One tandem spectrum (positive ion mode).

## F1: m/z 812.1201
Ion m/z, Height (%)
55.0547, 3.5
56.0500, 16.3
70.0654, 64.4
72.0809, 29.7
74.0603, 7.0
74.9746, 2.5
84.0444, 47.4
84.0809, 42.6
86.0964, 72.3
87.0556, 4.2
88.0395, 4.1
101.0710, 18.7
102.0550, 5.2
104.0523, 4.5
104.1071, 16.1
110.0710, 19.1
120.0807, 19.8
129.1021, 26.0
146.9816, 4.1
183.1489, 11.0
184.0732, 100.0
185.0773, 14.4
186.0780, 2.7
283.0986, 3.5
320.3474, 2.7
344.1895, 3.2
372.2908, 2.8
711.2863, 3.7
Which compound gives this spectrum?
By mass alone: 129.1021 C6H13N2O+, 120.0807 C8H10N+, 110.0710 C5H8N3+, 86.0964 C5H12N+, 84.0809 C5H10N+, 84.0444 C4H6NO+, 72.0809 C4H10N+, 70.0654 C4H8N+. Often a marker: 120.0807 (phenylalanine immonium), 110.0710 (histidine immonium), 84.0809 (lysine or pipecolate immonium); isomers are possible. It comes off at 347 s.
